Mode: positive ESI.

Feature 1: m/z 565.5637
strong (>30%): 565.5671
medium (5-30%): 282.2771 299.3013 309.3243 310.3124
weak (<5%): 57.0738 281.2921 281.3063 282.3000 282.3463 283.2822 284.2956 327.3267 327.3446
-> Ion formula probably C36H73N2O2+. This spectrum alone may not be enough to confirm it. Retention time: 7.7 min.

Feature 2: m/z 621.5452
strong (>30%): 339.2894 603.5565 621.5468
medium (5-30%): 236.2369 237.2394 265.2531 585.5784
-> Ion formula C39H73O5+; adduct and structure open. Retention time: 8.0 min.

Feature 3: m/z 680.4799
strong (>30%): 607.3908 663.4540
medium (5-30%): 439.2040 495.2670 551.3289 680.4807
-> [M+NH4]+ of C42H63O4P, probably Tris(2,4-di-tert-butylphenyl)phosphate, CC(C)(C)c1ccc(OP(=O)(Oc2ccc(C(C)(C)C)cc2C(C)(C)C)Oc2ccc(C(C)(C)C)cc2C(C)(C)C)c(C(C)(C)C)c1. Likely class: Organic phosphoric acids and derivatives. Retention time: 7.7 min.
Fragment ions: m/z 680.4807 precursor | m/z 663.4540 C42H64O4P+ (loss of NH3) | m/z 607.3908 C38H56O4P+ (loss of C4H11N) | m/z 551.3289 C34H48O4P+ (loss of C8H19N) | m/z 495.2670 C30H40O4P+ (loss of C12H27N) | m/z 439.2040 C26H32O4P+
Possible structures for C42H63O4P [M+NH4]+ (probability): Tris(2,4-di-tert-butylphenyl)phosphate, CC(C)(C)c1ccc(OP(=O)(Oc2ccc(C(C)(C)C)cc2C(C)(C)C)Oc2ccc(C(C)(C)C)cc2C(C)(C)C)c(C(C)(C)C)c1: 0.73 | tris(3,5-ditert-butylphenyl) phosphate, CC(C)(C)c1cc(OP(=O)(Oc2cc(C(C)(C)C)cc(C(C)(C)C)c2)Oc2cc(C(C)(C)C)cc(C(C)(C)C)c2)cc(C(C)(C)C)c1: 0.04 | other: 0.23

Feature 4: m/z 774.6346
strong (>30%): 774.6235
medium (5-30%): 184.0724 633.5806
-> Lipid PC O-36:1 (C44H88NO7P, [M+H]+); chains and positions are not fixed. A better scan would help confirm this. Retention time: 8.0 min.
Fragment ions: m/z 633.5806 C41H77O4+ (loss of C3H12NO3P) | m/z 184.0724 C5H15NO4P+

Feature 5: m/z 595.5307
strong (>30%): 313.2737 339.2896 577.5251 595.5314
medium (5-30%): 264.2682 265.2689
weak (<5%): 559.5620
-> Ion formula C37H71O5+; adduct and structure open. A better scan would help confirm this. Retention time: 8.0 min.

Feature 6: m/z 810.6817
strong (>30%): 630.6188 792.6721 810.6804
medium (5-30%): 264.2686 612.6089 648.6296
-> A weak lead: HexCer 42:2;O2, C48H91NO8, [M+H]+. Retention time: 7.9 min.
Fragment ions: m/z 810.6804 precursor | m/z 792.6721 C48H90NO7+ (loss of H2O) | m/z 648.6296 C42H82NO3+ (loss of C6H10O5) | m/z 630.6188 C42H80NO2+ (loss of C6H12O6) | m/z 612.6089 C42H78NO+ (loss of C6H14O7) | m/z 264.2686 C18H34N+

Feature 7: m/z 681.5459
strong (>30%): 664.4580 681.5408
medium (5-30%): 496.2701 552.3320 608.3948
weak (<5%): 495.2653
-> Ion formula probably C42H74NaO5+. This ion alone may not settle the call. Some main peaks are unassigned, so the spectrum may be mixed. Retention time: 8.2 min.

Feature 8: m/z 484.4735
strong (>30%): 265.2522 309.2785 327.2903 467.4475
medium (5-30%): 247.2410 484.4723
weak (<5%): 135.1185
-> Ion formula probably C30H62NO3+. This ion alone may not settle the call. Retention time: 7.9 min.
Fragment ions: m/z 484.4723 precursor | m/z 467.4475 C30H59O3+ (loss of NH3) | m/z 327.2903 C20H39O3+ (loss of C10H23N) | m/z 265.2522 C18H33O+ | m/z 247.2410 C18H31+

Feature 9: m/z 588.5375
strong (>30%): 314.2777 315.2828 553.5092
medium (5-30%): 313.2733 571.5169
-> Ion formula probably C35H72NO5+. What was isolated is the M+2 isotope of that ion. Retention time: 7.8 min.

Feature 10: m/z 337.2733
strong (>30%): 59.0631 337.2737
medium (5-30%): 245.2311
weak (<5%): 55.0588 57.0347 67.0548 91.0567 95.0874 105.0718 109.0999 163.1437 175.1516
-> Ion formula C21H37O3+; adduct and structure open. A better scan would help confirm this. Retention time: 7.8 min.

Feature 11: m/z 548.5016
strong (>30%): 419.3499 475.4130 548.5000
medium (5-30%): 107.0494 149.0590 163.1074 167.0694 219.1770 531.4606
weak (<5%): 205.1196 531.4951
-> Likely Irganox 1076, CCCCCCCCCCCCCCCCCCOC(=O)CCc1cc(C(C)(C)C)c(O)c(C(C)(C)C)c1 or a close isomer (C35H62O3, [M+NH4]+). Likely class: Fatty Acyls. Retention time: 8.2 min.
Fragment ions: m/z 548.5000 precursor | m/z 475.4130 C31H55O3+ (loss of C4H11N) | m/z 419.3499 C27H47O3+ (loss of C8H19N) | m/z 167.0694 C9H11O3+ | m/z 149.0590 C9H9O2+ | m/z 107.0494 C7H7O+
Possible structures for C35H62O3 [M+NH4]+ (probability): Irganox 1076, CCCCCCCCCCCCCCCCCCOC(=O)CCc1cc(C(C)(C)C)c(O)c(C(C)(C)C)c1: 0.77 | octadecyl 3-(2,3-ditert-butyl-4-hydroxyphenyl)propanoate, CCCCCCCCCCCCCCCCCCOC(=O)CCc1ccc(O)c(C(C)(C)C)c1C(C)(C)C: 0.03 | other: 0.20

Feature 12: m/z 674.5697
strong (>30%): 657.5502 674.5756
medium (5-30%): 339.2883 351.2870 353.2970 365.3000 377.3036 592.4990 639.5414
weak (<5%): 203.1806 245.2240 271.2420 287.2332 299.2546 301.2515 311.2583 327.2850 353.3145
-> Ion formula probably C42H76NO5+. A better scan would help confirm this. Retention time: 7.8 min.

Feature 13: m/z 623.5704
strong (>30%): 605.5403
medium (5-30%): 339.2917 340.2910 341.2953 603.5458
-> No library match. Tentative formulas, best first: C38H75N2O4+, score 0.11. Retention time: 8.1 min.

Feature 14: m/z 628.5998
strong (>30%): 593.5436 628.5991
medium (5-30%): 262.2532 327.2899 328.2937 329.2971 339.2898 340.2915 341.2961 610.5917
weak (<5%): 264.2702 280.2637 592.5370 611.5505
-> Ion formula probably C42H78NO2+. This ion alone may not settle the call. Retention time: 8.1 min.

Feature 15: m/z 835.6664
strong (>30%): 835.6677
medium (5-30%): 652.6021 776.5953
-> Probably SM 42:2;O2, C47H93N2O6P, as [M+Na]+. Retention time: 7.7 min.
Fragment ions: m/z 835.6677 precursor | m/z 776.5953 C44H84NNaO6P+ (loss of C3H9N)

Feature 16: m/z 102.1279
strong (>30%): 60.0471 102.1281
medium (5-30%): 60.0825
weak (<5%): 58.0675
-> Ion formula probably C6H16N+. Retention time: 8.3 min.

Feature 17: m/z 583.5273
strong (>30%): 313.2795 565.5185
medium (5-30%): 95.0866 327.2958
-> Ion formula probably C36H71O5+. Retention time: 8.1 min.
Fragment ions: m/z 565.5185 C36H69O4+ (loss of H2O)

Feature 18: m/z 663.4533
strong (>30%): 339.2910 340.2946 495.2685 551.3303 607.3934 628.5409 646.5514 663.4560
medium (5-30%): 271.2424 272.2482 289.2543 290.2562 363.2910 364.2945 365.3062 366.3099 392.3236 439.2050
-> Ion C42H64O4P+, likely [M+H]+ of C42H63O4P; structure open. Retention time: 7.9 min.

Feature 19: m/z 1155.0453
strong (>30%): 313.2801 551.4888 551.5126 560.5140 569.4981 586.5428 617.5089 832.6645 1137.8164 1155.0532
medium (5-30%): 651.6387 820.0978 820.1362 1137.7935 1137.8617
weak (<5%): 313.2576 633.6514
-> Ion formula C70H140NO10+; adduct and structure open. This ion alone may not settle the call. Some main peaks are unassigned, so the spectrum may be mixed. Retention time: 7.9 min.

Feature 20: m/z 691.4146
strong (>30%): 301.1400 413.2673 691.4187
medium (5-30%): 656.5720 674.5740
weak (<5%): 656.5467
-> Ion C40H60NaO8+, likely [M+Na]+ of C40H60O8; structure open. Retention time: 8.2 min.
Fragment ions: m/z 691.4187 precursor | m/z 301.1400 C16H22NaO4+
Possible structures for C40H60O8 [M+Na]+ (probability): CCC(C)C(=O)c1c(O)c(CC=C(C)C)c(O)c(C(CCCCC(C)C)c2c(O)c(CC=C(C)C)c(O)c(C(O)C(C)CC)c2O)c1O (in silico): 0.18 | other: 0.82

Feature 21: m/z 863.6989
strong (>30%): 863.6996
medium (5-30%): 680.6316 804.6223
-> Ion C49H97N2NaO6P+, likely [M+Na]+ of C49H97N2O6P; structure open. Likely class: Sphingolipids. Retention time: 8.2 min.
Fragment ions: m/z 863.6996 precursor | m/z 804.6223 C46H88NNaO6P+ (loss of C3H9N)

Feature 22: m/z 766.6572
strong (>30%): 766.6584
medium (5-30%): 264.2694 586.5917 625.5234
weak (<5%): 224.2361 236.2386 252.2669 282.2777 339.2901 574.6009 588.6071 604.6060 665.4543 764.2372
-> Ion formula probably C46H88NO7+. Retention time: 7.9 min.
Fragment ions: m/z 766.6584 precursor | m/z 604.6060 C40H78NO2+ (loss of C6H10O5) | m/z 588.6071 C40H78NO+ (loss of C6H10O6) | m/z 586.5917 C40H76NO+ (loss of C6H12O6) | m/z 339.2901 C21H39O3+ | m/z 282.2777 C18H36NO+ | m/z 264.2694 C18H34N+ | m/z 236.2386 C16H30N+ | m/z 224.2361 C15H30N+

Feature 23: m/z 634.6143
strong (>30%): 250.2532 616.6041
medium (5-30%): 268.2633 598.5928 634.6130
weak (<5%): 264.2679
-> Ion C41H80NO3+, likely [M+H]+ of C41H79NO3; structure open. Retention time: 8.3 min.
Fragment ions: m/z 634.6130 precursor | m/z 616.6041 C41H78NO2+ (loss of H2O) | m/z 598.5928 C41H76NO+ (loss of 2 H2O) | m/z 268.2633 C17H34NO+ | m/z 264.2679 C18H34N+ | m/z 250.2532 C17H32N+

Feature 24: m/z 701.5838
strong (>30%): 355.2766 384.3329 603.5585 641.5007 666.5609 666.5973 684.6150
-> Ion formula C43H77N2O5+; adduct and structure open. This ion alone may not settle the call. Retention time: 7.8 min.

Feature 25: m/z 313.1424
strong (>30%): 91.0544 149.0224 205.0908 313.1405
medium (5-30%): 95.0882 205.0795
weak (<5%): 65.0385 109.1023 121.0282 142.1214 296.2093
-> Tentatively Benzyl butyl phthalate, CCCCOC(=O)c1ccccc1C(=O)OCc1ccccc1 or a related isomer (C19H20O4, [M+H]+). A better scan would help confirm this. Retention time: 8.3 min.
Fragment ions: m/z 313.1405 precursor | m/z 149.0224 C8H5O3+ (loss of C11H16O) | m/z 121.0282 C7H5O2+ (loss of C12H16O2) | m/z 91.0544 C7H7+ | m/z 65.0385 C5H5+
Possible structures for C19H20O4 [M+H]+ (probability): Benzyl butyl phthalate, CCCCOC(=O)c1ccccc1C(=O)OCc1ccccc1: 0.67 | other: 0.33

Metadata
Run details: method: positive mode QTOF; run type: pooled QC
Title: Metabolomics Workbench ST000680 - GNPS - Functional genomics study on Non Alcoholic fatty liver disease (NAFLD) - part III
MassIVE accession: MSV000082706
